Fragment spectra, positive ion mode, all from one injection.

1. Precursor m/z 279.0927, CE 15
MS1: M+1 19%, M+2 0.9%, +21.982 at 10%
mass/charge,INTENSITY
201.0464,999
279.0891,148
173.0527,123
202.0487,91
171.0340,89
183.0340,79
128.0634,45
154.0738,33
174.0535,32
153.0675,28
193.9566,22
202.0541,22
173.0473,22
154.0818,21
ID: [M+H]+ of C18H15OP; best candidate, uncertain: Triphenylphosphine oxide, O=P(c1ccccc1)(c1ccccc1)c1ccccc1. Class: Benzene and substituted derivatives. A better scan would help confirm this. Estimated probability 0.54. RT = 5.4 min.
Ranked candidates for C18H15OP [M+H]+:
  Triphenylphosphine oxide, O=P(c1ccccc1)(c1ccccc1)c1ccccc1 54%
  other 46%
Peak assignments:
  201.0464 = C12H10OP+ (loss of C6H6)

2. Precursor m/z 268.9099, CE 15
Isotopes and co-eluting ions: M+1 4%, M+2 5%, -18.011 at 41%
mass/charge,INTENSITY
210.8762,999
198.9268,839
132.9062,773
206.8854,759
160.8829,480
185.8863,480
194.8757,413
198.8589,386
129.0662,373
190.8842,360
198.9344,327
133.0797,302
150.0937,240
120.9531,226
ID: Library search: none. Formula: undetermined. RT = 6.3 min

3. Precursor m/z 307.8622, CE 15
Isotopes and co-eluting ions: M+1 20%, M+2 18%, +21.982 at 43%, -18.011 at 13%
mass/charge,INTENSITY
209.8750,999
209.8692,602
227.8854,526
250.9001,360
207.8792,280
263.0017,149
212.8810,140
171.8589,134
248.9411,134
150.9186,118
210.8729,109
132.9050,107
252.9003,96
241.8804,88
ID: Reads as inorganic or metal-containing ion. A better scan would help confirm this. Estimated probability 0.78. RT = 6.1 min

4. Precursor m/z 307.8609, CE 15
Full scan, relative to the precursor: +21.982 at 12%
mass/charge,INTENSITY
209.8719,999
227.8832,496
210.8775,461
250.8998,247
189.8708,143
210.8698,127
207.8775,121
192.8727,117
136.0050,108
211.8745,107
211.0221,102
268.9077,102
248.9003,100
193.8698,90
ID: Reads as inorganic or metal-containing ion. A better scan would help confirm this. Estimated probability 0.78. RT = 5.8 min

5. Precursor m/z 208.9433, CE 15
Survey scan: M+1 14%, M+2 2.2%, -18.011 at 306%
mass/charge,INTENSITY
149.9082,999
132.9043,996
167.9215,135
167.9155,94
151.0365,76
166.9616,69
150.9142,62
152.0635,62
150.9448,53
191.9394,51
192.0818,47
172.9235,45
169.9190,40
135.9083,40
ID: Reads as inorganic or metal-containing ion. Estimated probability 0.80. RT = 6.5 min

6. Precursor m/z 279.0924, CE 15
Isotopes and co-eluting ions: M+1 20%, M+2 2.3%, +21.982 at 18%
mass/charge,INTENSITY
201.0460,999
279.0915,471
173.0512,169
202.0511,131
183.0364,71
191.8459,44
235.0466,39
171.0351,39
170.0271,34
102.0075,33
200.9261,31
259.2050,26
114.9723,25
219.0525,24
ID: [M+H]+ of C18H15OP; best candidate, uncertain: Triphenylphosphine oxide, O=P(c1ccccc1)(c1ccccc1)c1ccccc1. Class: Benzene and substituted derivatives. A better scan would help confirm this. Estimated probability 0.54. RT = 6.4 min.
Ranked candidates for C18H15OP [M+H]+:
  Triphenylphosphine oxide, O=P(c1ccccc1)(c1ccccc1)c1ccccc1 54%
  other 46%
Peak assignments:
  279.0915 = precursor
  201.0460 = C12H10OP+ (loss of C6H6)

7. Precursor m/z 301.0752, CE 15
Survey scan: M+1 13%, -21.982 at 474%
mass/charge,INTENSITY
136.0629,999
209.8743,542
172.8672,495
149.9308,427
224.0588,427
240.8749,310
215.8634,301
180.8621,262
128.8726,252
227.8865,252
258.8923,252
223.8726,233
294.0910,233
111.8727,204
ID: The ion is C18H15NaOP+. Another ion of the same compound would help confirm this. Some main peaks are unassigned, so the spectrum may be mixed. RT = 4.7 min

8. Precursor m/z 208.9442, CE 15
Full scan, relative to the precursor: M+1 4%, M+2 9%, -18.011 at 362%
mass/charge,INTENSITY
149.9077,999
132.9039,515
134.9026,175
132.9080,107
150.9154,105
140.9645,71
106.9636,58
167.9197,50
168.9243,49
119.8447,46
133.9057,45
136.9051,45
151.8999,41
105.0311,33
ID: Reads as inorganic or metal-containing ion. Estimated probability 0.80. RT = 5.5 min

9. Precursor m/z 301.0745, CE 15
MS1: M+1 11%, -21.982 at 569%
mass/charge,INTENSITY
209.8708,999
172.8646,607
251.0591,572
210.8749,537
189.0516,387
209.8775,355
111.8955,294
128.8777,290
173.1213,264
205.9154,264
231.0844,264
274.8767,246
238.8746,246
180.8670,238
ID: Best ion formula, uncertain: C18H15NaOP+. Another ion of the same compound would help confirm this. Some main peaks are unassigned, so the spectrum may be mixed. RT = 6.1 min

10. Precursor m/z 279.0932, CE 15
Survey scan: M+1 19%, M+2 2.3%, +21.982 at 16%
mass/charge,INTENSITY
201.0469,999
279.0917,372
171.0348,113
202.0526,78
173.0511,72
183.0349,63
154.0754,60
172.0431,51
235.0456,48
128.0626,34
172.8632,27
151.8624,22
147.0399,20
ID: [M+H]+ of C18H15OP: Triphenylphosphine oxide, O=P(c1ccccc1)(c1ccccc1)c1ccccc1. Class: Benzene and substituted derivatives. A better scan would help confirm this. Estimated probability 0.91. RT = 7.2 min.
Ranked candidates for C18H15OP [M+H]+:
  Triphenylphosphine oxide, O=P(c1ccccc1)(c1ccccc1)c1ccccc1 91%
  other 9%
Peak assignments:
  279.0917 = precursor
  201.0469 = C12H10OP+ (*P(=O)(c1ccccc1)c1ccccc1)

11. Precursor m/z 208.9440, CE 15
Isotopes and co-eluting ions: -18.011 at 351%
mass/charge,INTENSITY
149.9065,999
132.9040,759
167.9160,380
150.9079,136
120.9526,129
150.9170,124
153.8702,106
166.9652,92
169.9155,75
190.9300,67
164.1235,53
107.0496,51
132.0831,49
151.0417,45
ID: Reads as inorganic or metal-containing ion. Estimated probability 0.80. RT = 6.3 min

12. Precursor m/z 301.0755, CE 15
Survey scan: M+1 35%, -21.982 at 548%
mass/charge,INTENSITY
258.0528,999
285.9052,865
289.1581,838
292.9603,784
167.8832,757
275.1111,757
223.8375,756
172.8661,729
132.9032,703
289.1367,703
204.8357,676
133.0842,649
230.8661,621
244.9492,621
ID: The ion is C18H15NaOP+. Another ion of the same compound would help confirm this. Some main peaks are unassigned, so the spectrum may be mixed. RT = 6.4 min

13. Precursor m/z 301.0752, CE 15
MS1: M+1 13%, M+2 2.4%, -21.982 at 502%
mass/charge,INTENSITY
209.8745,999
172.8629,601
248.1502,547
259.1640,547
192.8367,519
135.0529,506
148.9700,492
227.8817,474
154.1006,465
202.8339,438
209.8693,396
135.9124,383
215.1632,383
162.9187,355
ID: Best ion formula, uncertain: C18H15NaOP+. Another ion of the same compound would help confirm this. Some main peaks are unassigned, so the spectrum may be mixed. RT = 5.1 min

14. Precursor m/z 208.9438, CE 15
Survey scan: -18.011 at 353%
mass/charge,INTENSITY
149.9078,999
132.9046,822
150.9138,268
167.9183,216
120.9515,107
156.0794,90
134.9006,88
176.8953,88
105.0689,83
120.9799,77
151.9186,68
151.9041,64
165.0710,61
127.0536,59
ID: Reads as inorganic or metal-containing ion. Estimated probability 0.80. RT = 7.1 min

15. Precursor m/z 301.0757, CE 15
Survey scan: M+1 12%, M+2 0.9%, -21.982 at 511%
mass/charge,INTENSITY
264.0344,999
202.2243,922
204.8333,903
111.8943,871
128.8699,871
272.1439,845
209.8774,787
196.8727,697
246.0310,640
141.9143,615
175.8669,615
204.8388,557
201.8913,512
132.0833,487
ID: Best ion formula, uncertain: C18H15NaOP+. Another ion of the same compound would help confirm this. Some main peaks are unassigned, so the spectrum may be mixed. RT = 6.9 min

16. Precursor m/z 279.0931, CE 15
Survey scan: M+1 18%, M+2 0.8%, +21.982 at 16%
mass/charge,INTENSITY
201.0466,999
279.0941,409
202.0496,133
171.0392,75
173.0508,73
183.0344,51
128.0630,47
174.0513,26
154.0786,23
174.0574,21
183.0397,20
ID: [M+H]+ of C18H15OP; best candidate, uncertain: Triphenylphosphine oxide, O=P(c1ccccc1)(c1ccccc1)c1ccccc1. A better scan would help confirm this. Estimated probability 0.58. RT = 5.6 min.
Ranked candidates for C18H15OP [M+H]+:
  Triphenylphosphine oxide, O=P(c1ccccc1)(c1ccccc1)c1ccccc1 58%
  2-diphenylphosphanylphenol, Oc1ccccc1P(c1ccccc1)c1ccccc1 3%
  other 39%
Peak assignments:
  279.0941 = precursor
  201.0466 = C12H10OP+ (loss of C6H6)

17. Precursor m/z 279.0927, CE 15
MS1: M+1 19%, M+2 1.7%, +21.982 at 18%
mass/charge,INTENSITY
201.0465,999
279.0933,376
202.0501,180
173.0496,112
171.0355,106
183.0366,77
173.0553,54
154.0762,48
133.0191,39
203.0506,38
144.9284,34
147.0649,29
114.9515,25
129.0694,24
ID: [M+H]+ of C18H15OP; best candidate, uncertain: Triphenylphosphine oxide, O=P(c1ccccc1)(c1ccccc1)c1ccccc1. Class: Benzene and substituted derivatives. A better scan would help confirm this. Estimated probability 0.70. RT = 4.8 min.
Ranked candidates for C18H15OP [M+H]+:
  Triphenylphosphine oxide, O=P(c1ccccc1)(c1ccccc1)c1ccccc1 70%
  other 30%
Peak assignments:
  279.0933 = precursor
  201.0465 = C12H10OP+ (loss of C6H6)

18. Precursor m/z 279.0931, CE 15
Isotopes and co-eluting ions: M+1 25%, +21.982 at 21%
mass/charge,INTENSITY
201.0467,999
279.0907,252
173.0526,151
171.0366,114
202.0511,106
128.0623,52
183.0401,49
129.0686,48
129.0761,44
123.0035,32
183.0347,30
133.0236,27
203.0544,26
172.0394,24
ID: [M+H]+ of C18H15OP; best candidate, uncertain: Triphenylphosphine oxide, O=P(c1ccccc1)(c1ccccc1)c1ccccc1. Class: Benzene and substituted derivatives. A better scan would help confirm this. Estimated probability 0.70. RT = 6.2 min.
Ranked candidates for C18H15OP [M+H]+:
  Triphenylphosphine oxide, O=P(c1ccccc1)(c1ccccc1)c1ccccc1 70%
  other 30%
Peak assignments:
  279.0907 = precursor
  201.0467 = C12H10OP+ (loss of C6H6)

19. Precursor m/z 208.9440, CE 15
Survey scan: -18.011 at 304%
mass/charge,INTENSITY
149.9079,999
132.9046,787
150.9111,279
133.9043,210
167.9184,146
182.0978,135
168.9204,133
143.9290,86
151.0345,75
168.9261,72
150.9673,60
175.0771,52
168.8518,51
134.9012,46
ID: Reads as inorganic or metal-containing ion. Estimated probability 0.80. RT = 6.0 min

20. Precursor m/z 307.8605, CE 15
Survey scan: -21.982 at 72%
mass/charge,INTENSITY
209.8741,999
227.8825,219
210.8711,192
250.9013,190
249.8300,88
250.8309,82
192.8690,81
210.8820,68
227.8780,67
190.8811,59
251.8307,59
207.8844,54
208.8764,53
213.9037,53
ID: Reads as inorganic or metal-containing ion. A better scan would help confirm this. Estimated probability 0.70. RT = 5.0 min

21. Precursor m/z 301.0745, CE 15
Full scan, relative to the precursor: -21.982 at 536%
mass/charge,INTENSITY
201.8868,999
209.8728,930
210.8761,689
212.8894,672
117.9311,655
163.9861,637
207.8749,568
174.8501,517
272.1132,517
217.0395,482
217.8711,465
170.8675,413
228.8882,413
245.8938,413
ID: Best ion formula, uncertain: C18H15NaOP+. Another ion of the same compound would help confirm this. Some main peaks are unassigned, so the spectrum may be mixed. RT = 5.3 min

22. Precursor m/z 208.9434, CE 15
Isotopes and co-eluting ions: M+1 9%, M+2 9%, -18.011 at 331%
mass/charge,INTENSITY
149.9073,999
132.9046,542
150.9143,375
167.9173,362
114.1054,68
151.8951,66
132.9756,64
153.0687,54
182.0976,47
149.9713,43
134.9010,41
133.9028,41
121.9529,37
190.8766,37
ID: Reads as inorganic or metal-containing ion. Estimated probability 0.80. RT = 5.2 min

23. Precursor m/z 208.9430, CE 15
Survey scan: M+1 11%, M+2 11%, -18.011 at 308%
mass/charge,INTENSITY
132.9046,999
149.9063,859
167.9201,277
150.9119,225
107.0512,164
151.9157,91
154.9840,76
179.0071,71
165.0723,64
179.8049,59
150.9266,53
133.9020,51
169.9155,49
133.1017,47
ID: Reads as inorganic or metal-containing ion. Estimated probability 0.80. RT = 4.6 min

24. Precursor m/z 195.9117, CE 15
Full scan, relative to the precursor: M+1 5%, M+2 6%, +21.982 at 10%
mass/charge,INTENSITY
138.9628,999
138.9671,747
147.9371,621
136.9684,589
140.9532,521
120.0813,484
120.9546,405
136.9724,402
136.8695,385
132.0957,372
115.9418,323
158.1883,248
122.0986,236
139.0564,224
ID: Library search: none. Formula: undetermined. RT = 6.3 min

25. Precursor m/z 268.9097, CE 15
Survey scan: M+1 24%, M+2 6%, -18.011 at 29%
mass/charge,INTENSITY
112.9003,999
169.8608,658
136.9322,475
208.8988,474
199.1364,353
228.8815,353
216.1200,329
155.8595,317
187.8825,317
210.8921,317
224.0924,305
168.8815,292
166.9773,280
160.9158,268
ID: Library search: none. Formula: undetermined. RT = 6.8 min

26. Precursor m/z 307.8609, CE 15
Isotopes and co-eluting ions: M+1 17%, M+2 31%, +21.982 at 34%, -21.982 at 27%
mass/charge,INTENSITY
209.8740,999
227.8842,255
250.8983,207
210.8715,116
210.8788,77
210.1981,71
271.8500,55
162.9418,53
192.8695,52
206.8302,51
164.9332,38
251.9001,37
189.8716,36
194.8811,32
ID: Reads as inorganic or metal-containing ion. Estimated probability 0.80. RT = 5.3 min

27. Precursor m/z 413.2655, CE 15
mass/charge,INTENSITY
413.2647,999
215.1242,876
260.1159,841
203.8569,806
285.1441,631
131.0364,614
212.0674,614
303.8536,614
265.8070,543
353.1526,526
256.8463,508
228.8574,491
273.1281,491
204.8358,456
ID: Best ion formula, uncertain: C24H38NaO4+. Another ion of the same compound would help confirm this. Some main peaks are unassigned, so the spectrum may be mixed. The spectrum may be mixed. RT = 6.0 min

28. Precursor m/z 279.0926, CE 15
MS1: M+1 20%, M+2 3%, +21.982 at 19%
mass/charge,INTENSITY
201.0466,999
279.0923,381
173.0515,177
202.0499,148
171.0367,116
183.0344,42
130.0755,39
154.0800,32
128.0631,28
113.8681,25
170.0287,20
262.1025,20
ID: [M+H]+ of C18H15OP; best candidate, uncertain: Triphenylphosphine oxide, O=P(c1ccccc1)(c1ccccc1)c1ccccc1. Class: Benzene and substituted derivatives. A better scan would help confirm this. Estimated probability 0.54. RT = 7.0 min.
Ranked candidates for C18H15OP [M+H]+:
  Triphenylphosphine oxide, O=P(c1ccccc1)(c1ccccc1)c1ccccc1 54%
  other 46%
Peak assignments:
  279.0923 = precursor
  201.0466 = C12H10OP+ (loss of C6H6)

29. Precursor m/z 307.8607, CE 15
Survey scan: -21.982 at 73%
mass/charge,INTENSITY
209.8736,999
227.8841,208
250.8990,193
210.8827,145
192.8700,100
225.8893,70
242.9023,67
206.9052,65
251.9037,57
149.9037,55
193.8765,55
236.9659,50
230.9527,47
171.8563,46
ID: Reads as inorganic or metal-containing ion. Estimated probability 0.80. RT = 6.4 min

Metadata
MS platform: Waters SYNAPT G2-S
